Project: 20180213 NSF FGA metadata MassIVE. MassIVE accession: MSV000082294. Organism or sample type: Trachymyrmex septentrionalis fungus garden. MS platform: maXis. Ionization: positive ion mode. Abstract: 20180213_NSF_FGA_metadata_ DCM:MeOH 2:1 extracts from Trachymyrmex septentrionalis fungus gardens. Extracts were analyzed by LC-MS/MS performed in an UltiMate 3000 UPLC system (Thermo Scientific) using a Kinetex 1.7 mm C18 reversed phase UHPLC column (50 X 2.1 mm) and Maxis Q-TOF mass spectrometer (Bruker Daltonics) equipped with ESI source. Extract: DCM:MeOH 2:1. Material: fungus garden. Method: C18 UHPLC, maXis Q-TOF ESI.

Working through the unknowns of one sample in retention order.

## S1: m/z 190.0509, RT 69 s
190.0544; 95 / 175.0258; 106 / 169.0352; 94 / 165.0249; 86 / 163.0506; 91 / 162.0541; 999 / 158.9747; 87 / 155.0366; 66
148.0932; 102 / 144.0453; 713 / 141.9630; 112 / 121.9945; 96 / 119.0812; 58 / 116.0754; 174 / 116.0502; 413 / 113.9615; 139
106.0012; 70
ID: Mass differences fit CH2O2 to 144.0453, C2H2O3 to 116.0502. [M+H]+ of C10H7NO3, probably Kynurenic acid, O=C(O)c1cc(=O)c2ccccc2[nH]1. Class: Quinolines and derivatives. This scan alone may not settle the call.
Structure candidates for C10H7NO3 [M+H]+, most likely first: 0.74 Kynurenic acid, O=C(O)c1cc(=O)c2ccccc2[nH]1; 0.05 8-hydroxy-2-quinolinecarboxylic acid, O=C(O)c1ccc2cccc(O)c2n1; 0.21 other

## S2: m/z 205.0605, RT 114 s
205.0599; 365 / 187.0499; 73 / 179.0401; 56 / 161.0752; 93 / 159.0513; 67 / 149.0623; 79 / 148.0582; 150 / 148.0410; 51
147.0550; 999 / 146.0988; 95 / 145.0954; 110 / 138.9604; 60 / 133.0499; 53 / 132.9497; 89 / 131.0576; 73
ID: Ranked ion formulas (unconfirmed): C10H9N2O3+ 0.73. Top candidate: [M+H]+ of C10H8N2O3. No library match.

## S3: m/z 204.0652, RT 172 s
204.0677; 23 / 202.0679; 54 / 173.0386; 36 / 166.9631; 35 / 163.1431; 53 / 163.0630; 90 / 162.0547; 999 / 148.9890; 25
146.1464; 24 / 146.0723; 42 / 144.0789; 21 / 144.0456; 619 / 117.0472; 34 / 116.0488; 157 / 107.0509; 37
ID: Mass differences fit C2H2O to 162.0547. Ion formula probably C11H10NO3+. This spectrum alone may not be enough to confirm it.

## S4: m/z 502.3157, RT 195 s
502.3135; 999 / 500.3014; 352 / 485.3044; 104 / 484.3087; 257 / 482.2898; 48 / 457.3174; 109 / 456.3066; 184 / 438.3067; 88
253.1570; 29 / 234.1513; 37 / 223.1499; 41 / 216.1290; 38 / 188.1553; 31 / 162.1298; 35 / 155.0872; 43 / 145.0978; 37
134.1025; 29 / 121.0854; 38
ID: Ion formula probably C29H44NO6+.

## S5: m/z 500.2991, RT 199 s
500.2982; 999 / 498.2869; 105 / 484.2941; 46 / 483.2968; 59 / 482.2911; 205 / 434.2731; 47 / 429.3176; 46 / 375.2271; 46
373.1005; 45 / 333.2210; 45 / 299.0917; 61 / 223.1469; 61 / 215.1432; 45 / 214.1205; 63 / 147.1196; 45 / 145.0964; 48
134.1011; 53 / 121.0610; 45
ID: Mass differences fit H2O to 482.2911. Small ions: 145.0964 C6H13N2O2+. Ranked ion formulas (unconfirmed): C26H46NO6S+ 0.23. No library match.

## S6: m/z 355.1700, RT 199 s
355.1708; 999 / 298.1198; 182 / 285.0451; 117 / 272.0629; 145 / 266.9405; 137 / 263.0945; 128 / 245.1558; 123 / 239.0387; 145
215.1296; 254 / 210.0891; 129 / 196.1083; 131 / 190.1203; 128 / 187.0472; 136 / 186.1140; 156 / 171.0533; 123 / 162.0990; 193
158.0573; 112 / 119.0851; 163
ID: Ion C12H24N6NaO5+, likely [M+Na]+ of C12H24N6O5; structure open. Another ion of the same compound would help confirm this.

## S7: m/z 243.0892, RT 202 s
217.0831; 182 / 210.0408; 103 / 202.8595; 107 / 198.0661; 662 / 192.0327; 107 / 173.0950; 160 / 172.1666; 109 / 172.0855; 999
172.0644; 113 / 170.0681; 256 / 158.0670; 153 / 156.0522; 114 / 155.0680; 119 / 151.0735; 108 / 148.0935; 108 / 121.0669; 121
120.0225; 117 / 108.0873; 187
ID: Tentatively lumichrome, Cc1cc2nc3[nH]c(=O)[nH]c(=O)c3nc2cc1C (C12H10N4O2, [M+H]+). Class: Pteridines and derivatives.
Structure candidates for C12H10N4O2 [M+H]+, most likely first: 0.57 lumichrome, Cc1cc2nc3[nH]c(=O)[nH]c(=O)c3nc2cc1C; 0.43 other

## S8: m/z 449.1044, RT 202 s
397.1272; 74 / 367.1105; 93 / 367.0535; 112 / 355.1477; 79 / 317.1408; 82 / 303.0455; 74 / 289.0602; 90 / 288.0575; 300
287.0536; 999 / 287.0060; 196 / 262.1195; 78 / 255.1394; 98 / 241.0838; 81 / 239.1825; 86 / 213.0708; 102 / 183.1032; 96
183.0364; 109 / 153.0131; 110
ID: Mass differences fit C6H10O5 to 287.0536. Fragments: 287.0536 C15H11O6+, 255.1394 C17H19O2+, 241.0838 C15H13O3+, 213.0708 C17H9+. Ion formula probably C21H21O11+.
